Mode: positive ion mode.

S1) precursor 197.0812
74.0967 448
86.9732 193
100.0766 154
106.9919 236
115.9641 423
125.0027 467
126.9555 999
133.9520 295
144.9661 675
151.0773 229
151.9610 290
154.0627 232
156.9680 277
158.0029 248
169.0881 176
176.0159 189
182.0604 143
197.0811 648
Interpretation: Reads as calcium adduct ion (CaC5H16N3ONa+). Confidence 0.65. RT = 3.4 min

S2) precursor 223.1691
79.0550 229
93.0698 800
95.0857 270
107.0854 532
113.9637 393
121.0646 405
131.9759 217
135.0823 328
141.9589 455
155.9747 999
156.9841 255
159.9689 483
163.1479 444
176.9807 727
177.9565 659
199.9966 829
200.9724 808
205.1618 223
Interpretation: Ion formula C14H23O2+; adduct and structure open. Much of the strong signal is not assigned to this ion. RT = 3.4 min

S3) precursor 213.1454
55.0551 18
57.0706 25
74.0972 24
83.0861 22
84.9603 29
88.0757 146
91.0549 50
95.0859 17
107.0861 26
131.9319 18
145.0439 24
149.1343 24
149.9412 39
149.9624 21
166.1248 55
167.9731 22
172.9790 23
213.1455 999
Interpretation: Tentative composition C10H22NaO3+. Another ion of the same compound would help confirm this. RT = 3.4 min

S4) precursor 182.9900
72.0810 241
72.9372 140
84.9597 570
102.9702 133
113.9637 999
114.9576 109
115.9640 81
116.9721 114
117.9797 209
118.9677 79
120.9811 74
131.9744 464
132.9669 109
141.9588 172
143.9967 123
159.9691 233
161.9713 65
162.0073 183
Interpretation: Likely inorganic or metal-containing ion. Confidence 0.80. RT = 3.4 min

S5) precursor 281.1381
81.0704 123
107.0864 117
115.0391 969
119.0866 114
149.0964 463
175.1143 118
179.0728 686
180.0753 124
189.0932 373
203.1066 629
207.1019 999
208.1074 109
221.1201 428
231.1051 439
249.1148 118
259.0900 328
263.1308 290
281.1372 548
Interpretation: Tentative composition C15H21O5+. Confidence 0.89. RT = 3.4 min.
Peak assignments: 281.1372 = precursor | 207.1019 = C12H15O3+ loss of C3H6O2 | 203.1066 = C13H15O2+ loss of C2H6O3 | 149.0964 = C10H13O+ | 115.0391 = C5H7O3+ | 107.0864 = C8H11+ | 81.0704 = C6H9+

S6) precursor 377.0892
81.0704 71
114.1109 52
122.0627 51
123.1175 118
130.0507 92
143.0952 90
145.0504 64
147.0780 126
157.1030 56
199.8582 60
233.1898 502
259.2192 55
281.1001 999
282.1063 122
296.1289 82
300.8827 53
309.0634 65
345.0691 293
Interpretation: C14H18N4NaO5S+; most likely C14H18N4O5S as [M+Na]+. No structure assigned. Another ion of the same compound would help confirm this. Confidence 0.90. RT = 3.4 min.
Peak assignments: 281.1001 = C13H14N4NaO2+ loss of CH4O3S | 147.0780 = C8H12NaO+ | 130.0507 = C5H8NO3+ | 123.1175 = C9H15+ | 122.0627 = C4H12NOS+ | 81.0704 = C6H9+

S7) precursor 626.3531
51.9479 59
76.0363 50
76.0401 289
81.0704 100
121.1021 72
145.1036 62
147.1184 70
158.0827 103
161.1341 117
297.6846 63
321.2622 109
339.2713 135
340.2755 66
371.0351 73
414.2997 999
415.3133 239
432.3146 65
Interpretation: [M+H]+ of C32H51NO11; a weak lead is Glycochenodeoxycholic acid 3-glucuronide, CC(CCC(=O)NCC(=O)O)C1CCC2C3C(O)CC4CC(OC5OC(C(=O)O)C(O)C(O)C5O)CCC4(C)C3CCC12C or something close to it. Likely class: Steroids and steroid derivatives. Confidence 0.52. RT = 3.4 min.
Peak assignments: 414.2997 = C26H40NO3+ | 321.2622 = C17H37O5+ | 121.1021 = C9H13+ | 81.0704 = C6H9+ | 76.0401 = C2H6NO2+
Structure candidates for C32H51NO11 [M+H]+, most likely first: Glycochenodeoxycholic acid 3-glucuronide, CC(CCC(=O)NCC(=O)O)C1CCC2C3C(O)CC4CC(OC5OC(C(=O)O)C(O)C(O)C5O)CCC4(C)C3CCC12C: 21% | not listed: 79%

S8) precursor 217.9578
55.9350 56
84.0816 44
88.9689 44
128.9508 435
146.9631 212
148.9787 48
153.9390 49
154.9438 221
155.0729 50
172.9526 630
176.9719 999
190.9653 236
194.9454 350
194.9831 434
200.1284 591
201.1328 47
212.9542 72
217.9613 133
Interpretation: Likely inorganic or metal-containing ion. Confidence 0.80. RT = 3.4 min

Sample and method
Source: Homo sapiens
Instrument: Q Exactive
Preparation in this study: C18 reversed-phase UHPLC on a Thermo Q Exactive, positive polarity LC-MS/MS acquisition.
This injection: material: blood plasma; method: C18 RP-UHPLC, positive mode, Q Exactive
Project: ONR HumanStudy
